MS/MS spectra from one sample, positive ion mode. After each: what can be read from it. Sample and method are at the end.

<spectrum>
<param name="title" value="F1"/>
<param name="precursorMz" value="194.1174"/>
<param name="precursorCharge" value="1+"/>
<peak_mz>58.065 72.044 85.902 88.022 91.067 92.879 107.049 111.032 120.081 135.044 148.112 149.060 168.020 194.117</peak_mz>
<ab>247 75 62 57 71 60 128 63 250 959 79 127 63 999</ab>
<annotation>"C3H8N+" "C3H6NO+" "" "" "" "" "C7H7O+ (loss of C4H9NO)" "" "C8H10N+ (loss of C3H6O2)" "C8H7O2+ (loss of C3H9N)" "C10H14N+ (loss of CH2O2)" "C9H9O2+ (loss of C2H7N)" "" "C11H16NO2+ precursor"</annotation>
</spectrum>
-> Tentatively (4-carboxyphenyl)methyl-trimethylazanium, C[N+](C)(C)Cc1ccc(C(=O)O)cc1 (C11H16NO2, [M]+). (p = 0.53). RT 134 s.
Ranked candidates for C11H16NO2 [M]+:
  (4-carboxyphenyl)methyl-trimethylazanium, C[N+](C)(C)Cc1ccc(C(=O)O)cc1 53%
  (3-carboxyphenyl)methyl-trimethylazanium, C[N+](C)(C)Cc1cccc(C(=O)O)c1 6%
  other 41%

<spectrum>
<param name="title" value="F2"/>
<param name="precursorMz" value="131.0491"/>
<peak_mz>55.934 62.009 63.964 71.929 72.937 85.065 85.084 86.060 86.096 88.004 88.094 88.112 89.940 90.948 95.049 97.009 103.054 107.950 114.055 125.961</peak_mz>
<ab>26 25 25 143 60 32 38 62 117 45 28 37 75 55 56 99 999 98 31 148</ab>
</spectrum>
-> Precursor loses CO to 103.054. Low-mass fragments fit 103.054 C8H7+. RT 94 s.

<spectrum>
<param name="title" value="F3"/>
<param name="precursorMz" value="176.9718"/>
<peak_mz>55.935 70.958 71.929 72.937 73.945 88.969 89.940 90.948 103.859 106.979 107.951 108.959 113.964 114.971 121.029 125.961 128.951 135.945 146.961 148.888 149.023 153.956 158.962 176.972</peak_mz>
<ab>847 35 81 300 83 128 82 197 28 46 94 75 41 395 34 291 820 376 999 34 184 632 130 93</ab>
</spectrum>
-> Reads as inorganic or metal-containing ion. (p = 0.80). RT 105 s.

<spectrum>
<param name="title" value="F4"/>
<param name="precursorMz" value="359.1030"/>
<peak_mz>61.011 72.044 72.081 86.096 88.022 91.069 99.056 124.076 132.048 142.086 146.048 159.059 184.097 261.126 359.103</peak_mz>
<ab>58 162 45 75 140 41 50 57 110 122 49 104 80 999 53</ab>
<annotation>"C2H5S+" "C3H6NO+" "C4H10N+" "C5H12N+" "C3H6NS+" "" "C4H7N2O+" "C7H10NO+" "C5H10NOS+" "C7H12NO2+" "" "C6H11N2OS+" "C9H14NO3+" "C11H21N2O3S+ (loss of H3PO4)" "C11H24N2O7PS+ precursor"</annotation>
</spectrum>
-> Likely Phosphopantetheine, CC(C)(COP(=O)(O)O)C(O)C(=O)NCCC(=O)NCCS (C11H23N2O7PS, [M+H]+). (p = 0.79). RT 132 s.
Ranked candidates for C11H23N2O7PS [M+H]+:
  Phosphopantetheine, CC(C)(COP(=O)(O)O)C(O)C(=O)NCCC(=O)NCCS 79%
  other 21%

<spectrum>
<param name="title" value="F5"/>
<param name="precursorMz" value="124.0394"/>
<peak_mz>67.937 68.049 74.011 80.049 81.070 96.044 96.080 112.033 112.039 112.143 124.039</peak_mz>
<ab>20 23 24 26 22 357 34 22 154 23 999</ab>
<annotation>"" "C4H6N+ (loss of C2O2)" "" "C5H6N+ (loss of CO2)" "" "C5H6NO+ (loss of CO)" "" "" "" "" "C6H6NO2+ precursor"</annotation>
</spectrum>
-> C6H6NO2+; most likely C6H5NO2 as [M+H]+. No structure assigned. (p = 0.79). RT 133 s.

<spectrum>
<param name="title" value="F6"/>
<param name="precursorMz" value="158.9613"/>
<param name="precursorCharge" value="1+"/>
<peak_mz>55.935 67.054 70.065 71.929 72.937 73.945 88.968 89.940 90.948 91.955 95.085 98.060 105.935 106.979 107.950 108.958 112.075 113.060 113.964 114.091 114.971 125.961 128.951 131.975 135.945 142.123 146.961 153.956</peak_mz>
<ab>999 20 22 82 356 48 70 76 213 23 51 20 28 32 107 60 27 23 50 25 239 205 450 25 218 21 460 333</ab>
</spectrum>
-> Reads as inorganic or metal-containing ion. (p = 0.80). RT 122 s.

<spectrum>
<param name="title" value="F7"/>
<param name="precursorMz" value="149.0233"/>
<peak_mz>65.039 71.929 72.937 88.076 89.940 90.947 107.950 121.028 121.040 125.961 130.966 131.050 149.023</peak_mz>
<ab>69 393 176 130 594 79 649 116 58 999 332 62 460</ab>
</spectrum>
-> Reads as inorganic or metal-containing ion. (p = 0.80). RT 113 s.

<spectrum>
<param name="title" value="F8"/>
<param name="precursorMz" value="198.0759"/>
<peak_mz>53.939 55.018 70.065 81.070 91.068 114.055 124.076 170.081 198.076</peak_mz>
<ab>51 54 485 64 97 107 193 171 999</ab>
<annotation>"" "C3H3O+" "C4H8N+ pyrrolinium (proline/pyrrolidine immonium)" "C6H9+" "" "C5H8NO2+ (loss of C4H4O2)" "C7H10NO+ (loss of C2H2O3)" "C8H12NO3+ (loss of CO)" "C9H12NO4+ precursor"</annotation>
</spectrum>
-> Likely Succinyl-L-proline, O=C(O)CCC(=O)N1CCCC1C(=O)O (C9H13NO5, [M+H-H2O]+). Likely class: Carboxylic acids and derivatives. (p = 0.83). RT 102 s.
Ranked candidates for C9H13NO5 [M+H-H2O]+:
  Succinyl-L-proline, O=C(O)CCC(=O)N1CCCC1C(=O)O 83%
  other 17%

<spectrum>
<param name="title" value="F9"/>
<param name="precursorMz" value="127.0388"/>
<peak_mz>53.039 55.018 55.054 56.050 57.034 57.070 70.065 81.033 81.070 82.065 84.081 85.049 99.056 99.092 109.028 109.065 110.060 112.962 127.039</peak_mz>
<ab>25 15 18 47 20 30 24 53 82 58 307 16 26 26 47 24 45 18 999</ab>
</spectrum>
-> Precursor loses H2O to 109.028, CH2O2 to 81.033. Low-mass fragments fit 109.028 C6H5O2+, 81.033 C5H5O+, 57.034 C3H5O+, 55.054 C4H7+, 53.039 C4H5+. RT 100 s.

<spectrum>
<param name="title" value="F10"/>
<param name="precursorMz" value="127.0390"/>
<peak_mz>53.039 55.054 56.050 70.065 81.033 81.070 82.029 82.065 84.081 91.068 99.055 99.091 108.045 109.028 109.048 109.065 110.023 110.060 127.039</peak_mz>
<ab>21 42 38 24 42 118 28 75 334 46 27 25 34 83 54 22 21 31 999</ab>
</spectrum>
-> Precursor loses H2O to 109.028, CH2O2 to 81.033. Low-mass fragments fit 109.028 C6H5O2+, 82.029 C4H4NO+, 81.033 C5H5O+, 55.054 C4H7+, 53.039 C4H5+. RT 136 s.

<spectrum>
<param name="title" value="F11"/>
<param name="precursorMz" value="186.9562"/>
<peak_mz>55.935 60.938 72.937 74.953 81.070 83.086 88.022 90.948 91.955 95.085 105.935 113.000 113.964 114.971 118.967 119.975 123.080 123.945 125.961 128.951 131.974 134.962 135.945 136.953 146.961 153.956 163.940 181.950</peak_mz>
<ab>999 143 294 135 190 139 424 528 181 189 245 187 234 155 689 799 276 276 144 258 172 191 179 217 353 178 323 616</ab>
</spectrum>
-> Reads as inorganic or metal-containing ion. (p = 0.80). RT 105 s.

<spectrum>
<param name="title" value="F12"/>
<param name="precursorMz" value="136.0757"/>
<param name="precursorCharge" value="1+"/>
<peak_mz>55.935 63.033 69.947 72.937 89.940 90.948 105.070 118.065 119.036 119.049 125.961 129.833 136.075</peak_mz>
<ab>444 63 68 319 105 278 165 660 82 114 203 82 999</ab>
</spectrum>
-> Ion formula C8H10NO+; adduct and structure open. RT 112 s.

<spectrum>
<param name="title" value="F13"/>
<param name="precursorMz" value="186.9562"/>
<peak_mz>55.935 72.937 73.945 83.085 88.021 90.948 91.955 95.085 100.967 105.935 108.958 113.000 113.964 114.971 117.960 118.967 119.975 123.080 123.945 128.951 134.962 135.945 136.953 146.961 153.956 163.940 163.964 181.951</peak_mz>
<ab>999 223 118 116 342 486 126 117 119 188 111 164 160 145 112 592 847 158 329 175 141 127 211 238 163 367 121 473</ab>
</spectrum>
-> Reads as inorganic or metal-containing ion. (p = 0.80). RT 135 s.

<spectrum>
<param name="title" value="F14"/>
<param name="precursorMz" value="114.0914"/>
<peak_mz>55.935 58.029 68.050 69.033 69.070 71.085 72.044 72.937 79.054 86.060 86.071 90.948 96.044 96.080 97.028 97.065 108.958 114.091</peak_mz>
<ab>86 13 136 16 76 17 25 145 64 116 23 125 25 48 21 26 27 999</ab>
<annotation>"" "C2H4NO+ (loss of C4H8)" "C4H6N+ (loss of C2H6O)" "C4H5O+ (loss of C2H7N)" "C5H9+ (loss of CH3NO)" "C5H11+ (loss of HNCO)" "C3H6NO+ (loss of C3H6)" "" "C6H7+ (loss of H2O + NH3)" "C4H8NO+ (loss of C2H4)" "" "" "" "C6H10N+ (loss of H2O)" "" "C6H9O+ (loss of NH3)" "" "C6H12NO+ precursor"</annotation>
</spectrum>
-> C6H12NO+; most likely C6H11NO as [M+H]+. No structure assigned. (p = 0.73). RT 125 s.
Ranked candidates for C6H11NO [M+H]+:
  Caprolactam, OC1=NCCCCC1 43%
  cyclopentanecarboxamide, NC(=O)C1CCCC1 3%
  2-hydroxyhexanenitrile, CCCCC(O)C#N 3%
  other 51%

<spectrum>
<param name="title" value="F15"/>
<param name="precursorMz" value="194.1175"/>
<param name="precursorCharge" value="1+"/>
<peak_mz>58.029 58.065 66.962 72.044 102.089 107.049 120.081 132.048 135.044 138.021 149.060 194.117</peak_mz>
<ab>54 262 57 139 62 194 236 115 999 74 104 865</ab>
<annotation>"C2H4NO+" "C3H8N+" "" "C3H6NO+" "" "C7H7O+ (loss of C4H9NO)" "C8H10N+ (loss of C3H6O2)" "" "C8H7O2+ (loss of C3H9N)" "" "C9H9O2+ (loss of C2H7N)" "C11H16NO2+ precursor"</annotation>
</spectrum>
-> Tentatively (4-carboxyphenyl)methyl-trimethylazanium, C[N+](C)(C)Cc1ccc(C(=O)O)cc1 (C11H16NO2, [M]+). (p = 0.54). RT 106 s.
Ranked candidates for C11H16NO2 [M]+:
  (4-carboxyphenyl)methyl-trimethylazanium, C[N+](C)(C)Cc1ccc(C(=O)O)cc1 54%
  (3-carboxyphenyl)methyl-trimethylazanium, C[N+](C)(C)Cc1cccc(C(=O)O)c1 6%
  other 40%

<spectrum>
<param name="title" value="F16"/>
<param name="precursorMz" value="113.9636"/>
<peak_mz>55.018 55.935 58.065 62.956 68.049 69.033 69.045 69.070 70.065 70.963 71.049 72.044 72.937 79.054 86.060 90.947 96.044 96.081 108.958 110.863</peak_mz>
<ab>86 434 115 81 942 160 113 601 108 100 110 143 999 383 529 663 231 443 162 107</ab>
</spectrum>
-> Reads as iron adduct ion (FeC2H4NO+). (p = 0.97). RT 128 s.

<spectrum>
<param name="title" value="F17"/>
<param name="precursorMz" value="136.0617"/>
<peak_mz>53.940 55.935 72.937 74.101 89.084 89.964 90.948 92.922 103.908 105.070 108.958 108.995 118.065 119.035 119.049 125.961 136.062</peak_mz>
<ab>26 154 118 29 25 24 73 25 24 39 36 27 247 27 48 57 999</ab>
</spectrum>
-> Tentative composition C5H6N5+. RT 115 s.

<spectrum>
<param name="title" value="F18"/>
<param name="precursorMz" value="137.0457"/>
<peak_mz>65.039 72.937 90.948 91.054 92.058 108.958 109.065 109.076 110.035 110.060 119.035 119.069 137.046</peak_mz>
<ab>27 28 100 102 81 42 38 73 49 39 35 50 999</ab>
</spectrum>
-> Ion formula C5H5N4O+; adduct and structure open. RT 96 s.

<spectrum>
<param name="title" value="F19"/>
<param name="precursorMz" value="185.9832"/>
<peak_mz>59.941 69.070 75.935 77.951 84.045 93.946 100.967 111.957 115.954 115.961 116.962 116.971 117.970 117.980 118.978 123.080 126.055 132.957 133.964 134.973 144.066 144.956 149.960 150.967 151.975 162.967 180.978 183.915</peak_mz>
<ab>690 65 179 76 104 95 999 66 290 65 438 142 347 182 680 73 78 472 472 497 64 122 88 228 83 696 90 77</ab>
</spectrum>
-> Reads as inorganic or metal-containing ion. (p = 0.80). RT 134 s.

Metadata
Organism: Mus musculus
Mass spectrometer: Q Exactive
Preparation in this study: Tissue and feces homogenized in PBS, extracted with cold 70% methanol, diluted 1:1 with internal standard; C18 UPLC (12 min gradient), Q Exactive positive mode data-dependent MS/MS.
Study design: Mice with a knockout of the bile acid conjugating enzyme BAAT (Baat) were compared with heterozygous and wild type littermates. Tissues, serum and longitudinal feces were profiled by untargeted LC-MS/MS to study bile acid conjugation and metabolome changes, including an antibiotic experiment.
Extract: 70% methanol
Material: cecum
Genotype: wild type
Project: BAAT knockout mouse metabolome
Keywords: Mouse, bile acid, BAAT
Accession: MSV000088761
